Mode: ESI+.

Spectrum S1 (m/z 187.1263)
83.0857	15	C6H11+ from *C1CCCCC1
88.0218	100	C3H6NS+ (loss of C6H13N)
103.6360	5
187.1267	61	C9H19N2S+ (precursor)
Annotation?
[M+H]+ of C9H18N2S, probably 3-cyclohexyl-1,1-dimethylthiourea, CN(C)C(=S)NC1CCCCC1. RT = 0.4 min.
Structure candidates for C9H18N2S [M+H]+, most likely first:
  3-cyclohexyl-1,1-dimethylthiourea, CN(C)C(=S)NC1CCCCC1: 72%
  something else: 28%

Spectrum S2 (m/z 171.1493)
80.0443	1
83.0857	15	C6H11+ (loss of C3H8N2O)
89.0711	79	C3H9N2O+ (loss of C6H10)
90.0746	1
97.1016	2
111.1314	1
125.0959	1
171.1494	100	C9H19N2O+ (precursor)
Best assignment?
Ion C9H19N2O+, likely [M+H]+ of C9H18N2O; structure open. RT = 0.4 min.
Structure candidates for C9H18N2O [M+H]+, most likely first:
  3-Cyclohexyl-1,1-dimethylurea, CN(C)C(=O)NC1CCCCC1: 25%
  1-Cyclohexyl-3-ethylurea, CCNC(=O)NC1CCCCC1: 5%
  something else: 70%

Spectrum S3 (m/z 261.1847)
116.0530	7
117.1283	2	C7H17O+ (loss of C10H8O)
149.0244	2
163.1115	2	C11H15O+ (loss of C6H10O)
177.1267	2	C12H17O+ (loss of C5H8O)
205.1221	13	C13H17O2+ (loss of C4H8)
206.1260	2
209.1385	2
219.1745	3	C15H23O+ (loss of C2H2O)
261.1846	100	C17H25O2+ (precursor)
What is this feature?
Ion formula probably C17H25O2+. RT = 0.4 min

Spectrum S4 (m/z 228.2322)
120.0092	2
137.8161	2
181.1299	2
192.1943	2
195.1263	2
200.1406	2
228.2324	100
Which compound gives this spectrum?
Ion formula probably C14H30NO+. This scan alone may not settle the call. RT = 0.4 min

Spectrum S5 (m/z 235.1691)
179.1070	26	C11H15O2+ (loss of C4H8)
179.1208	4
182.0281	3
183.9276	3
235.1691	100	C15H23O2+ (precursor)
What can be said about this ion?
Ion C15H23O2+, likely [M+H]+ of C15H22O2; structure open. RT = 0.4 min

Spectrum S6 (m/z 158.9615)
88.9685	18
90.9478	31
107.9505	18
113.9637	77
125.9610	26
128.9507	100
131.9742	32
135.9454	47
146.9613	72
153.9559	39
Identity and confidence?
Reads as inorganic or metal-containing ion. RT = 0.5 min

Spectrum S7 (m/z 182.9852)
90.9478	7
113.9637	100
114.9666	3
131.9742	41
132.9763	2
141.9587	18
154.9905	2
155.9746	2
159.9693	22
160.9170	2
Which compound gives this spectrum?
Reads as inorganic or metal-containing ion. RT = 0.5 min

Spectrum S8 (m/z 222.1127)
91.0542	13	C7H7+ (loss of C5H9NO3)
119.0492	44	C8H7O+ (loss of C4H9NO2)
120.0523	7
135.0442	14	C8H7O2+ (loss of C4H9NO)
149.0233	9	C8H5O3+ (loss of C4H11N)
163.0390	22	C9H7O3+ (loss of C3H9N)
176.9805	22
178.1226	42	C11H16NO+ (loss of CO2)
199.9966	30
222.1126	100	C12H16NO3+ (precursor)
Best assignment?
Ion formula probably C12H16NO3+. RT = 0.5 min

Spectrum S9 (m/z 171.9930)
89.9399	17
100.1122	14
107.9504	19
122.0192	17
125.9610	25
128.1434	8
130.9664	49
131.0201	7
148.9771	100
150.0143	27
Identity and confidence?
Reads as inorganic or metal-containing ion. RT = 0.5 min

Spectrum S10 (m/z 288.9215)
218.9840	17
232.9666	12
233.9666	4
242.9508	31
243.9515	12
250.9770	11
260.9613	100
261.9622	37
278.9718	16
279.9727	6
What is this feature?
Reads as inorganic or metal-containing ion. RT = 0.5 min

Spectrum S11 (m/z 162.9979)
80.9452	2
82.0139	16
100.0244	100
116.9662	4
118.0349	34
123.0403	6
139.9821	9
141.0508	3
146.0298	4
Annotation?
Reads as inorganic or metal-containing ion. This scan alone may not settle the call. RT = 0.5 min

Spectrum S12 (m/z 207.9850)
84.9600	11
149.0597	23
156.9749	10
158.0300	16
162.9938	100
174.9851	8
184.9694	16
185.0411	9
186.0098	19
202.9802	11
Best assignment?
Reads as inorganic or metal-containing ion. This scan alone may not settle the call. RT = 0.5 min

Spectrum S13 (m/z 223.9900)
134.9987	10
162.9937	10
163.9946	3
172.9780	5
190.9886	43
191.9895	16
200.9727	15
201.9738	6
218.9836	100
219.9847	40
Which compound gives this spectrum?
Reads as metal adduct ion. RT = 0.6 min

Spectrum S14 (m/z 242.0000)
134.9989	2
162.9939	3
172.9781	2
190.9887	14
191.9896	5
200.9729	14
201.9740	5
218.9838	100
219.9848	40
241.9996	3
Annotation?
Reads as inorganic or metal-containing ion. RT = 0.6 min

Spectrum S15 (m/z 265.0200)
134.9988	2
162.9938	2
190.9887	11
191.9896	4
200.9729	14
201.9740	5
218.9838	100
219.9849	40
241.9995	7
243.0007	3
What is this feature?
Reads as inorganic or metal-containing ion. RT = 0.6 min

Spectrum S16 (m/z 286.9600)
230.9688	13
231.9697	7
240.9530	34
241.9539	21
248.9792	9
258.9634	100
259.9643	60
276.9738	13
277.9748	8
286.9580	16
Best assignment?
Reads as inorganic or metal-containing ion. RT = 0.6 min

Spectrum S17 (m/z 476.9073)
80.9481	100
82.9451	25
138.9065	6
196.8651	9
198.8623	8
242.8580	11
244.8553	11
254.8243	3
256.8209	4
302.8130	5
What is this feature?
Reads as inorganic or metal-containing ion. RT = 0.6 min

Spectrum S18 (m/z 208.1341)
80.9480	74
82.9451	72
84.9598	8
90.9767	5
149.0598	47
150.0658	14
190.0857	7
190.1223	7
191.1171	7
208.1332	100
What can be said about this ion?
Ion formula probably C12H18NO2+. RT = 0.7 min

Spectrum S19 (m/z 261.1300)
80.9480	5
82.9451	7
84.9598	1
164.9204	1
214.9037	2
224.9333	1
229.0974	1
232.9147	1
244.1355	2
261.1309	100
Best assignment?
Reads as inorganic or metal-containing ion. RT = 0.7 min

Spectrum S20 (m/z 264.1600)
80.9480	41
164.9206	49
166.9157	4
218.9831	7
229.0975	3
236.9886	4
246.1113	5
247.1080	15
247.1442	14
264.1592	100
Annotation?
Ion formula C15H22NO3+; adduct and structure open. This scan alone may not settle the call. RT = 0.7 min

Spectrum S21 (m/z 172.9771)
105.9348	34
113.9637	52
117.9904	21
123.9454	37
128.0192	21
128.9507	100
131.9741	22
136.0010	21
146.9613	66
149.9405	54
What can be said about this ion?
Reads as inorganic or metal-containing ion. RT = 0.8 min

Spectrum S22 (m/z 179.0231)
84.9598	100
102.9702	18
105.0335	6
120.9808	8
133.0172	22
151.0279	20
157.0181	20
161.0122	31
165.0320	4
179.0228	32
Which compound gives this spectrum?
Reads as calcium adduct ion (CaC5H10NO2Na+). RT = 0.8 min

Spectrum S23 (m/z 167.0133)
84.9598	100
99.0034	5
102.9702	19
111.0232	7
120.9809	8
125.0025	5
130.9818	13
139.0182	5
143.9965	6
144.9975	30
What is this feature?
Reads as inorganic or metal-containing ion. RT = 0.8 min

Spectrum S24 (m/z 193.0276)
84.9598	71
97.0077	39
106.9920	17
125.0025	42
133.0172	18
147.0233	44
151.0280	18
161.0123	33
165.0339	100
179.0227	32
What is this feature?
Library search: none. Formula: undetermined. Losses from the precursor: CO to 165.0339, CH2O2 to 147.0233. RT = 0.8 min

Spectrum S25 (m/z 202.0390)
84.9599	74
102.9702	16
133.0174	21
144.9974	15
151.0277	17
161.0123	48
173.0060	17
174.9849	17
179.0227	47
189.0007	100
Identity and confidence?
Reads as calcium adduct ion (CaC6H12NO4+). This scan alone may not settle the call. RT = 0.8 min

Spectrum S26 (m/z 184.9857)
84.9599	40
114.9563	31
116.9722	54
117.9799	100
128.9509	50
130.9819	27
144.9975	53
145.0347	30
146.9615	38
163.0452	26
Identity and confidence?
Reads as inorganic or metal-containing ion. This scan alone may not settle the call. RT = 0.8 min

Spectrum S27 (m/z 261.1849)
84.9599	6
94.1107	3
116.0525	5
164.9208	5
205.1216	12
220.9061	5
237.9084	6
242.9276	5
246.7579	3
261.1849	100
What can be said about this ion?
Ion formula probably C17H25O2+. RT = 0.8 min

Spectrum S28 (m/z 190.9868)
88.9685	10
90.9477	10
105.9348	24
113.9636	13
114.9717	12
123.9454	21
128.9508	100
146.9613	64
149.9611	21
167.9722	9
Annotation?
Reads as inorganic or metal-containing ion. RT = 0.8 min

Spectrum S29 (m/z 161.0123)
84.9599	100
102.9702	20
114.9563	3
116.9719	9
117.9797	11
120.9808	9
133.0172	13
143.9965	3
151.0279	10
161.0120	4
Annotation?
Reads as calcium adduct ion (CaC4H9O4+). This scan alone may not settle the call. RT = 0.9 min

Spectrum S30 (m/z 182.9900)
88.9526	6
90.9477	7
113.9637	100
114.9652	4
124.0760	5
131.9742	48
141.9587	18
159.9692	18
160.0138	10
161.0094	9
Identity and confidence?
Reads as inorganic or metal-containing ion. RT = 0.9 min

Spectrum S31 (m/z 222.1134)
91.0543	15	C7H7+ (loss of C5H9NO3)
118.0413	4
119.0492	45	C8H7O+ (loss of C4H9NO2)
120.0525	5
135.0440	14	C8H7O2+ (loss of C4H9NO)
137.0389	36
163.0388	10	C9H7O3+ (loss of C3H9N)
178.1227	46	C11H16NO+ (loss of CO2)
179.1261	7
222.1126	100	C12H16NO3+ (precursor)
Best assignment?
Ion C12H16NO3+, likely [M+H]+ of C12H15NO3; structure open. RT = 0.9 min

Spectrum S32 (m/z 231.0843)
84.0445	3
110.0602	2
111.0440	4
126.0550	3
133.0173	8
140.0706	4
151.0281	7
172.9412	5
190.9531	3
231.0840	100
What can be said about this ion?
Reads as inorganic or metal-containing ion. This scan alone may not settle the call. RT = 0.9 min

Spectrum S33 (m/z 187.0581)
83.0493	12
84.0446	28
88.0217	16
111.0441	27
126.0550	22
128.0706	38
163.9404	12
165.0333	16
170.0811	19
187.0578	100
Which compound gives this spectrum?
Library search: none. Formula: undetermined. RT = 0.9 min

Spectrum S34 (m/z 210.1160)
80.9479	4
84.9597	2
86.0967	20	C5H12N+ (loss of C3H8O3S)
96.9952	15	CH5O3S+ (loss of C7H15N)
146.0626	2
151.0752	1
186.9649	5
192.1050	100	C8H18NO2S+ (loss of H2O)
193.1082	13
210.1142	19	C8H20NO3S+ (precursor)
Which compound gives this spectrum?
Ion formula probably C8H20NO3S+. This scan alone may not settle the call. RT = 0.9 min

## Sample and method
Source given for the study: environmental samples
Mass spectrometer: Q Exactive
Preparation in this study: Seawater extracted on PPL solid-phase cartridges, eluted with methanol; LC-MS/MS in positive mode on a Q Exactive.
Extract: PPL solid-phase extraction
Material: seawater dissolved organic matter
Method: positive mode
Dataset: Marine DOM Hawaii K-Bay Survey
Accession: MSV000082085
